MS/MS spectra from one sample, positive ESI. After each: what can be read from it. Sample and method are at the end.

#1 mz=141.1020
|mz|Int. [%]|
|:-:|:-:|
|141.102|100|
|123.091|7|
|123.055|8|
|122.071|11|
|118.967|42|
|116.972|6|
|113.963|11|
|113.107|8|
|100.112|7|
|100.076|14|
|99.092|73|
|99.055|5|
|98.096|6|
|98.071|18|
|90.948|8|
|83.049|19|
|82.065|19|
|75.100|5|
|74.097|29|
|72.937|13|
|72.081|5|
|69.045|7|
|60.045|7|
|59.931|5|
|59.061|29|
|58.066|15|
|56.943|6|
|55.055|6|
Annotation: Ion C7H13N2O+, likely [M+H]+ of C7H12N2O; structure open. Estimated probability 0.90. Observed at 830 s.
Annotated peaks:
- 141.102 precursor
- 123.091 C7H11N2+ (H2O lost)
- 113.107 C6H13N2+ (CO lost)
- 100.076 C5H10NO+ (C2H3N lost)
- 99.092 C5H11N2+ (C2H2O lost)
- 99.055 C4H7N2O+ (C3H6 lost)
- 98.096 C6H12N+ (HNCO lost)
- 83.049 C5H7O+ (C2H6N2 lost)
- 82.065 C5H8N+ (C2H5NO lost)
- 74.097 C4H12N+ (C3HNO lost)
- 72.081 C4H10N+ (C3H3NO lost)
- 69.045 C3H5N2+ (C4H8O lost)
- 60.045 C2H6NO+ (C5H7N lost)
- 59.061 C2H7N2+ (C5H6O lost)
- 58.066 C3H8N+ (C4H5NO lost)
- 55.055 C4H7+ (C3H6N2O lost)

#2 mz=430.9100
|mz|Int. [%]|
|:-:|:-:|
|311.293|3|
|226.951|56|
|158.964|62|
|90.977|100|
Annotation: Reads as inorganic or metal-containing ion. Estimated probability 0.80. Observed at 829 s.

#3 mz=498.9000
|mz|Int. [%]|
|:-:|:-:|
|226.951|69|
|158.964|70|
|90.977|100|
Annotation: Likely salt cluster ion: C7H3O10F6Na6+. Estimated probability 0.96. Observed at 830 s.

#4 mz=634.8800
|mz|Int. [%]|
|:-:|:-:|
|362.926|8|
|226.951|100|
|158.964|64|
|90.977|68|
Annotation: Reads as inorganic or metal-containing ion. Estimated probability 0.80. Observed at 831 s.

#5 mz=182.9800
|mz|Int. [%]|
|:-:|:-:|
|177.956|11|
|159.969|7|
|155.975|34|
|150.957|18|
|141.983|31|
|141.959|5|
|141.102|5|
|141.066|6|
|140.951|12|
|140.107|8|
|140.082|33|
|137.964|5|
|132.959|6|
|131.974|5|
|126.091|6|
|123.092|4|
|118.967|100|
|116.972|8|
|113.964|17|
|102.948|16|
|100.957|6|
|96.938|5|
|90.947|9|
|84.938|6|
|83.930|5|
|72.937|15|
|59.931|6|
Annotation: Reads as inorganic or metal-containing ion. Estimated probability 0.80. Observed at 827 s.

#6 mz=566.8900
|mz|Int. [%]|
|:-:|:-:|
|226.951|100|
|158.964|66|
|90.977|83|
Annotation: Reads as inorganic or metal-containing ion. Estimated probability 0.80. Observed at 830 s.

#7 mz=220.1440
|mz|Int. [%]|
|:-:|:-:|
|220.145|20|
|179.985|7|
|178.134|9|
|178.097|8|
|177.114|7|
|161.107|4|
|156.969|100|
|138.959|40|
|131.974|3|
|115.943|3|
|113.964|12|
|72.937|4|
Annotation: Ion formula probably C12H18N3O+. Another ion of the same compound would help confirm this. Some main peaks are unassigned, so the spectrum may be mixed. Observed at 829 s.

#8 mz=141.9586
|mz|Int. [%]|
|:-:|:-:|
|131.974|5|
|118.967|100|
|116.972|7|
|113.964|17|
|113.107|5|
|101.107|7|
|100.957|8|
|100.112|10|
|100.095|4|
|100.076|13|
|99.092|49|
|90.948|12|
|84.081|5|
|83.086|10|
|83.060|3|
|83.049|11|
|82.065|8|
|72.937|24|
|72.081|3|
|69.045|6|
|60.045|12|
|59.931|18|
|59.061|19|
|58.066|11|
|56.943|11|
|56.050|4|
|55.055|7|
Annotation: Reads as inorganic or metal-containing ion. A better scan would help confirm this. Estimated probability 0.78. Observed at 829 s.

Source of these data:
Acquired on: Q Exactive
Run type: blank
Method: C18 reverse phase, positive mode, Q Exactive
Data set: ONR Primary - Stool
Repository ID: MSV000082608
